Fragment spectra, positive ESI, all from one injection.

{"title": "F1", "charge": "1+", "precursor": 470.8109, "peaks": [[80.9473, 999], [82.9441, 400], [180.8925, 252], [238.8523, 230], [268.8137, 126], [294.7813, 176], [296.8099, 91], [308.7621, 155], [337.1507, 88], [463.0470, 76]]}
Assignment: Likely inorganic or metal-containing ion. Observed at 35 s.

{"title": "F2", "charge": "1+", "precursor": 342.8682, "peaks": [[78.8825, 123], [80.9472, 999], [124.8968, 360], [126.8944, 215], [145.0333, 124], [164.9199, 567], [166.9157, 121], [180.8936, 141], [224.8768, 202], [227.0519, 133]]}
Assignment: Likely inorganic or metal-containing ion. Observed at 36 s.

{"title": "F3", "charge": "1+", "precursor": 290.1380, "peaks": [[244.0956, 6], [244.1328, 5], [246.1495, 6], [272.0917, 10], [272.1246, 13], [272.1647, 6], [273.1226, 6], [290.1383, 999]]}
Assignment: Tentative composition C16H20NO4+. Observed at 38 s.

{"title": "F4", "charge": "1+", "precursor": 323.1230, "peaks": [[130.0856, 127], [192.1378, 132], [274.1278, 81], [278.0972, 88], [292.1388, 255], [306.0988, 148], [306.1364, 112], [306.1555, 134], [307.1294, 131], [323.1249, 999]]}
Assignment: Tentative composition C15H19N2O6+. The call may need more than this one scan. Observed at 38 s.

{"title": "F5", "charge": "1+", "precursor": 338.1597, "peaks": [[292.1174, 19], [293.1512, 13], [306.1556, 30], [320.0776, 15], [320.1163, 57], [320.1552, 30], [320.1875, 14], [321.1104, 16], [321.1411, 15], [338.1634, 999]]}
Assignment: Mass differences fit C2H6O to 292.1174. No formula scored well. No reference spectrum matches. Observed at 38 s.

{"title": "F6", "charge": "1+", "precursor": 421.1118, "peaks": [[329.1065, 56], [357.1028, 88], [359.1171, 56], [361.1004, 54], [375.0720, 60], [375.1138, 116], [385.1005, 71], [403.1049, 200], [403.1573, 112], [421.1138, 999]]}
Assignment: No formula scored well. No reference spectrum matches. Observed at 43 s.

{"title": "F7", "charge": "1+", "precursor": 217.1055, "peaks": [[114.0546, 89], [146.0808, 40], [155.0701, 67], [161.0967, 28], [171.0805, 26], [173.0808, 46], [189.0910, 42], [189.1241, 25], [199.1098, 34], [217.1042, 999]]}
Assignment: Small ions: 155.0701 C8H11O3+, 146.0808 C6H12NO3+. No formula scored well. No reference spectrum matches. Observed at 50 s.

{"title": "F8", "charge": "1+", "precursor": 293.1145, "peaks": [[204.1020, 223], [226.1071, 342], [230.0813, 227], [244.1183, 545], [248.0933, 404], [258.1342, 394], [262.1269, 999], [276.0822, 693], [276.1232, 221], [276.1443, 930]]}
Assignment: Mass differences fit CH3NO to 248.0933. No formula scored well. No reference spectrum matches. Observed at 52 s.

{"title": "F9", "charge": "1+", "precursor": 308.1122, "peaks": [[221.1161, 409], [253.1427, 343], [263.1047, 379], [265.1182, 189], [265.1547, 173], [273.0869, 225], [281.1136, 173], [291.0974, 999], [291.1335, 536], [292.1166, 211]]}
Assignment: Likely metal adduct ion. Observed at 63 s.

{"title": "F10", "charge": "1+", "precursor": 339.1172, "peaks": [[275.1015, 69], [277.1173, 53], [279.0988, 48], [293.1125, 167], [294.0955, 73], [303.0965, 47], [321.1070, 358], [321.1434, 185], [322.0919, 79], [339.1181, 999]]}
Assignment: C15H19N2O7+; most likely C15H18N2O7 as [M+H]+. No structure assigned. This scan alone may not settle the call. Observed at 102 s.
Annotated peaks: 339.1181 precursor; 322.0919 C15H16NO7+ (loss of NH3); 321.1070 C15H17N2O6+ (loss of H2O); 303.0965 C15H15N2O5+ (loss of 2 H2O); 294.0955 C14H16NO6+ (loss of CH3NO); 293.1125 C14H17N2O5+ (loss of CH2O2); 277.1173 C14H17N2O4+ (loss of CH2O3); 275.1015 C14H15N2O4+ (loss of CH2O2 + H2O)

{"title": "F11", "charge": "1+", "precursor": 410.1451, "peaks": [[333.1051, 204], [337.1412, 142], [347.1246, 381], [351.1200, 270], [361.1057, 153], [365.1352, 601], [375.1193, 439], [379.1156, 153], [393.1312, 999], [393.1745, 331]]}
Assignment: No formula scored well. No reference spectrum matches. Observed at 117 s.

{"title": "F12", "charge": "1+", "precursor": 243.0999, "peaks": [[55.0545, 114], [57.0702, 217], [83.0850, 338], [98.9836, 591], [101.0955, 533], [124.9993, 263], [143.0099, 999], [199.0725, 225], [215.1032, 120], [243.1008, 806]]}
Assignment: Small ions: 101.0955 C6H13O+, 83.0850 C6H11+, 57.0702 C4H9+, 55.0545 C4H7+. No formula scored well. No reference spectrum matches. Observed at 156 s.

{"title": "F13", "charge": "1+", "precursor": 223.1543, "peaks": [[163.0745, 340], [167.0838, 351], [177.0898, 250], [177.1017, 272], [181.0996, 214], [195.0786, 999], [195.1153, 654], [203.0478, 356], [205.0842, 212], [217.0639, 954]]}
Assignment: No formula scored well. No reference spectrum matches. Observed at 176 s.

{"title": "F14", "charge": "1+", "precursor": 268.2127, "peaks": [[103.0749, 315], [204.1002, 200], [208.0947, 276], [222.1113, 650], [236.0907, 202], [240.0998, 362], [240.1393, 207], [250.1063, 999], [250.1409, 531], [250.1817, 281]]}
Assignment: No formula scored well. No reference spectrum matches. Observed at 204 s.

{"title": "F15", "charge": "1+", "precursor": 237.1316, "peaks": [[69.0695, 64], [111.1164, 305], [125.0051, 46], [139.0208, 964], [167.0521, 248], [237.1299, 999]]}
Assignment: Small ions: 111.1164 C8H15+, 69.0695 C5H9+. No formula scored well. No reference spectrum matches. Observed at 214 s.

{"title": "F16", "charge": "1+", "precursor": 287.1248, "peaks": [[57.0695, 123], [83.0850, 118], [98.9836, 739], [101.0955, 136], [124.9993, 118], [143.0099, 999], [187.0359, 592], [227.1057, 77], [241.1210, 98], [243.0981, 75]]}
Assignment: C10H24O7P+; most likely C10H23O7P as [M+H]+. No structure assigned. Observed at 243 s.
Annotated peaks: 243.0981 C8H20O6P+ (loss of C2H4O); 187.0359 C4H12O6P+; 143.0099 C2H8O5P+; 124.9993 C2H6O4P+; 101.0955 C6H13O+; 98.9836 H4O4P+; 83.0850 C6H11+; 57.0695 C4H9+
Ranked candidates for C10H23O7P [M+H]+: CCCCOCCOP(=O)(OCCO)OCCO (in silico) (7%); CCCCOCCOP(=O)(O)OCCOCCO (in silico) (4%); none of these (89%)

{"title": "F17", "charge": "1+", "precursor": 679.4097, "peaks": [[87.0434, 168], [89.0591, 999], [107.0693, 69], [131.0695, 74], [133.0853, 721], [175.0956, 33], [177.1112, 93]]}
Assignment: Likely HO-PEG15-OH, OCCOCCOCCOCCOCCOCCOCCOCCOCCOCCOCCOCCOCCOCCOCCO (C30H62O16, [M+H]+). Observed at 261 s.
Annotated peaks: 177.1112 C8H17O4+ (piece *CCOCCOCCOCCO); 133.0853 C6H13O3+ (piece *CCOCCOCCO); 131.0695 C6H11O3+; 107.0693 C4H11O3+ (piece *OCCOCCO); 89.0591 C4H9O2+ (piece *CCOCCO); 87.0434 C4H7O2+
Ranked candidates for C30H62O16 [M+H]+: HO-PEG15-OH, OCCOCCOCCOCCOCCOCCOCCOCCOCCOCCOCCOCCOCCOCCOCCO (86%); none of these (14%)

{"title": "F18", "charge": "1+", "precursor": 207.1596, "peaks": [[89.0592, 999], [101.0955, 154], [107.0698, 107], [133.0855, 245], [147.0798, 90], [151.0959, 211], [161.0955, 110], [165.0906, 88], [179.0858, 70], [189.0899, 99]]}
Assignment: [M+H]+ of C10H22O4; best candidate, uncertain: Triethylene glycol monobutyl ether, CCCCOCCOCCOCCO. Class: Organooxygen compounds. Observed at 284 s.
Annotated peaks: 151.0959 C6H15O4+ (loss of C4H8); 133.0855 C6H13O3+ (loss of C4H10O); 107.0698 C4H11O3+; 101.0955 C6H13O+; 89.0592 C4H9O2+
Ranked candidates for C10H22O4 [M+H]+: Triethylene glycol monobutyl ether, CCCCOCCOCCOCCO (64%); none of these (36%)

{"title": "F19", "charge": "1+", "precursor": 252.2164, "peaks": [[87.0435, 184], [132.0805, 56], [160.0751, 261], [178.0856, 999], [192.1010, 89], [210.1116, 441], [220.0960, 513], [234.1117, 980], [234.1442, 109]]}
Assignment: No formula scored well. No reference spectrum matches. Observed at 287 s.

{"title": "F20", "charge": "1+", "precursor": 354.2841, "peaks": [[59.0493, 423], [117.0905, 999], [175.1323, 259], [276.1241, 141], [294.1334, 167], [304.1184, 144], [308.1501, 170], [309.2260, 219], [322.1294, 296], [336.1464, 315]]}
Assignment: Tentative composition C17H40NO6+. Observed at 290 s.
Annotated peaks: 309.2260 C15H33O6+ (loss of C2H7N); 175.1323 C9H19O3+; 117.0905 C6H13O2+; 59.0493 C3H7O+

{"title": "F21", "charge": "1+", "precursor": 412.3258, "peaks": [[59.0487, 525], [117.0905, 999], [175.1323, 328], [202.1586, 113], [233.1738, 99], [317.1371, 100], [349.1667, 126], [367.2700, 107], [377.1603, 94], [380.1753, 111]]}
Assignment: C20H46NO7+; most likely C20H42O7 as [M+NH4]+. No structure assigned. Observed at 337 s.
Annotated peaks: 202.1586 C14H20N+; 175.1323 C9H19O3+; 117.0905 C6H13O2+; 59.0487 C3H7O+
Ranked candidates for C20H42O7 [M+NH4]+: CCOC(C)COC(C)COC(C)COC(C)COC(C)COC(C)CO (34%); CCOCC(C)OCC(C)OCC(C)OCC(C)OCC(C)OCC(C)O (19%); none of these (47%)

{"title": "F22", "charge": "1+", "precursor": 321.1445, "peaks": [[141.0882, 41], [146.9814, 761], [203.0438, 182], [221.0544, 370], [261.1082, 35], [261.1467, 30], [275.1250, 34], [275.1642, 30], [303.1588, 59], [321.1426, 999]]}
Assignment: Likely Bis(2-butoxyethyl) hydrogen phosphate, CCCCOCCOP(=O)(O)OCCOCCCC (C12H27O6P, [M+Na]+). Observed at 342 s.
Annotated peaks: 321.1426 precursor; 221.0544 C6H15NaO5P+; 203.0438 C6H13NaO4P+; 146.9814 C2H5NaO4P+; 141.0882 C6H14NaO2+
Ranked candidates for C12H27O6P [M+Na]+: Bis(2-butoxyethyl) hydrogen phosphate, CCCCOCCOP(=O)(O)OCCOCCCC (79%); none of these (21%)

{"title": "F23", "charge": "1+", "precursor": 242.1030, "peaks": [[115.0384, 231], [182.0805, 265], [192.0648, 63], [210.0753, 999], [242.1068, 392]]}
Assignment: C11H16NO5+; most likely C11H15NO5 as [M+H]+. No structure assigned. Observed at 356 s.
Annotated peaks: 210.0753 C10H12NO4+ (loss of CH4O); 192.0648 C10H10NO3+ (loss of CH6O2); 182.0805 C9H12NO3+ (loss of C2H4O2); 115.0384 C5H7O3+

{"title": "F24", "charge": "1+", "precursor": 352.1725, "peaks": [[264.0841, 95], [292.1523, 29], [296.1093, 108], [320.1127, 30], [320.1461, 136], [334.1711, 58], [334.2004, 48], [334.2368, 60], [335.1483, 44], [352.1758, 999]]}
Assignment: Mass differences fit CH4O to 320.1461, C4H8 to 296.1093. No formula scored well. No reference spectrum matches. Observed at 357 s.

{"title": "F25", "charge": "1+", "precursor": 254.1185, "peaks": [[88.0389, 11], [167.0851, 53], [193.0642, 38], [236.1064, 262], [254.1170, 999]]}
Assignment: Tentative composition C16H16NO2+. Observed at 357 s.
Annotated peaks: 254.1170 precursor; 236.1064 C16H14NO+ (loss of H2O); 193.0642 C14H9O+ (loss of C2H7NO); 167.0851 C13H11+ (loss of C3H5NO2); 88.0389 C3H6NO2+

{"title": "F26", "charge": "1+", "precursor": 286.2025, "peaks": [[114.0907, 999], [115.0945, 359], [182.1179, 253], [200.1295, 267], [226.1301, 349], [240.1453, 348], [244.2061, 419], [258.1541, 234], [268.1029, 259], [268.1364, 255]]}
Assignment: Small ions: 114.0907 C6H12NO+. No formula scored well. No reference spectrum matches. Observed at 368 s.

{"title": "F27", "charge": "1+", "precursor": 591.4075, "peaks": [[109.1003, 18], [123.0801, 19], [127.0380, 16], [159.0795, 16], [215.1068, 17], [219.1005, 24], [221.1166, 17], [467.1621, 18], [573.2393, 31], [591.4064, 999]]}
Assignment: C30H56N4NaO6+; most likely C30H56N4O6 as [M+Na]+. No structure assigned. Class: Fatty Acyls. This ion alone may not settle the call. Observed at 372 s.
Annotated peaks: 591.4064 precursor; 221.1166 C13H17O3+; 219.1005 C13H15O3+; 159.0795 C11H11O+; 127.0380 C6H7O3+; 123.0801 C8H11O+; 109.1003 C8H13+

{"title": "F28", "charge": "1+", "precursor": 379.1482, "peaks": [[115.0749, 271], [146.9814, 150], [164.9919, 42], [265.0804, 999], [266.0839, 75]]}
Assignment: C14H29NaO8P+; most likely C14H29O8P as [M+Na]+. No structure assigned. Observed at 406 s.
Annotated peaks: 265.0804 C8H19NaO6P+; 164.9919 C2H7NaO5P+; 146.9814 C2H5NaO4P+; 115.0749 C6H11O2+

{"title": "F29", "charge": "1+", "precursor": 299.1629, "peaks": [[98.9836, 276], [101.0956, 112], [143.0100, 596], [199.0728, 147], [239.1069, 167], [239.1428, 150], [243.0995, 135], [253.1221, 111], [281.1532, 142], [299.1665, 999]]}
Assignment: Mass differences fit C4H8 to 243.0995. Small ions: 101.0956 C6H13O+. No formula scored well. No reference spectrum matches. Observed at 415 s.

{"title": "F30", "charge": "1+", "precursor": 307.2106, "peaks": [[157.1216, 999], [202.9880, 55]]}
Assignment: C15H31O6+; most likely C15H30O6 as [M+H]+. No structure assigned. This scan alone may not settle the call. Observed at 425 s.
Annotated peaks: 157.1216 C9H17O2+
Ranked candidates for C15H30O6 [M+H]+: 2-[2-[2-(2-hydroxyethoxy)ethoxy]ethoxy]ethyl heptanoate, CCCCCCC(=O)OCCOCCOCCOCCO (27%); none of these (73%)

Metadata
Source given for the study: environmental samples
Mass spectrometer: Q Exactive
Setting: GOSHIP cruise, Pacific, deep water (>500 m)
Material: deep seawater dissolved organic matter
Project: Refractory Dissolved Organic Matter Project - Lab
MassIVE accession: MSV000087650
